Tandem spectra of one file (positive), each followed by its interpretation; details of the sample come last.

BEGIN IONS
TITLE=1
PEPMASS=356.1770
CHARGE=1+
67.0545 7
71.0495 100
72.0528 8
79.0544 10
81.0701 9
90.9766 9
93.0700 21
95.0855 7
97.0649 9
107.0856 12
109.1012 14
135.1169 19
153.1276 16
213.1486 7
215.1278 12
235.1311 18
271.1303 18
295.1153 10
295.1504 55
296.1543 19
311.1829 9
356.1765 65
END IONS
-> Low-mass fragments fit 153.1276 C10H17O+, 135.1169 C10H15+, 109.1012 C8H13+, 107.0856 C8H11+, 97.0649 C6H9O+, 95.0855 C7H11+, 93.0700 C7H9+, 81.0701 C6H9+, 79.0544 C6H7+, 71.0495 C4H7O+, 67.0545 C5H7+. No confident formula. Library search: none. Retention time: 4.2 min.

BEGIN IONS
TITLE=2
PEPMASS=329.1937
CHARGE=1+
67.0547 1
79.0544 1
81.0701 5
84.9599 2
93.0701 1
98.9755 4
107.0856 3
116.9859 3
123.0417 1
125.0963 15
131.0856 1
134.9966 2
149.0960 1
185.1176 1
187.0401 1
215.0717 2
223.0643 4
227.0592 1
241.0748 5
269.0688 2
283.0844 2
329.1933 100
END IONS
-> Low-mass fragments fit 149.0960 C10H13O+, 125.0963 C8H13O+, 107.0856 C8H11+, 93.0701 C7H9+, 81.0701 C6H9+. No confident formula. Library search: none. Retention time: 3.9 min.

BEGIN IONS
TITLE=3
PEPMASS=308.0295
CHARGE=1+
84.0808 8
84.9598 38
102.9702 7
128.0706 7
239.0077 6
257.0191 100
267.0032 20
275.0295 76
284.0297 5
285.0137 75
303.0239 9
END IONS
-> Low-mass fragments fit 128.0706 C6H10NO2+, 84.0808 C5H10N+. No confident formula. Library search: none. Retention time: 0.4 min.

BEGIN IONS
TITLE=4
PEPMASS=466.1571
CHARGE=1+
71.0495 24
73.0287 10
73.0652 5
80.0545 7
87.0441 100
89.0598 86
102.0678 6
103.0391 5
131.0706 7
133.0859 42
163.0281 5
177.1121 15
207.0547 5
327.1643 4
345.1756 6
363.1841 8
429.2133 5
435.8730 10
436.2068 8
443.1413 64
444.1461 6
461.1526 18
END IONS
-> Low-mass fragments fit 131.0706 C6H11O3+, 103.0391 C4H7O3+, 89.0598 C4H9O2+, 87.0441 C4H7O2+, 73.0652 C4H9O+, 73.0287 C3H5O2+, 71.0495 C4H7O+. Often a marker: 89.0598 (polyethylene glycol unit); isomers are possible. No confident formula. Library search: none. Retention time: 3.8 min.

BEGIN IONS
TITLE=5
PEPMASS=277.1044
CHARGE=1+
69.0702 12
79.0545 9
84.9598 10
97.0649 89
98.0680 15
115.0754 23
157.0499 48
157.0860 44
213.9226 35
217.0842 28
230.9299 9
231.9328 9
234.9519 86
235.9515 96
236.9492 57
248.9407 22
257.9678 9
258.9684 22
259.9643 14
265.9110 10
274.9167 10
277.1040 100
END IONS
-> Neutral losses: C2H4O2 to 217.0842. Low-mass fragments fit 157.0860 C8H13O3+, 115.0754 C6H11O2+, 97.0649 C6H9O+, 79.0545 C6H7+, 69.0702 C5H9+. No confident formula. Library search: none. Retention time: 3.9 min.

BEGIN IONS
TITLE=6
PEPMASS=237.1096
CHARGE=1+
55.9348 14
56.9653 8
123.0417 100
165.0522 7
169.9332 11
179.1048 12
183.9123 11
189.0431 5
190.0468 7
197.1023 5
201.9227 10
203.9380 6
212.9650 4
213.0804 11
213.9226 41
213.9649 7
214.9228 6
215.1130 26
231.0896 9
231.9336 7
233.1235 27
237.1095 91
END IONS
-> Tentative composition C11H18NaO4+. Retention time: 3.3 min.

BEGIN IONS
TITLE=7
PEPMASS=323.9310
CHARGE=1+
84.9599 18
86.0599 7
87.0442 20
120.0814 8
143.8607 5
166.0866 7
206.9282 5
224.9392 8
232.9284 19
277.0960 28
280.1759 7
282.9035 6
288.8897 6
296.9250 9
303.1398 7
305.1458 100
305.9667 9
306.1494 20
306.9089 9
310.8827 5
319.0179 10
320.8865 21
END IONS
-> Low-mass fragments fit 120.0814 C8H10N+, 87.0442 C4H7O2+, 86.0599 C4H8NO+. No confident formula. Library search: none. Retention time: 1.0 min.

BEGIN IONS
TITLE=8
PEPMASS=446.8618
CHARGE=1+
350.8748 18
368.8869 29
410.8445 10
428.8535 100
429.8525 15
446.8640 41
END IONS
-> Reads as inorganic or metal-containing ion. (p = 0.80). Retention time: 1.3 min.

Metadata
Species: Homo sapiens
Instrument: Q Exactive
Study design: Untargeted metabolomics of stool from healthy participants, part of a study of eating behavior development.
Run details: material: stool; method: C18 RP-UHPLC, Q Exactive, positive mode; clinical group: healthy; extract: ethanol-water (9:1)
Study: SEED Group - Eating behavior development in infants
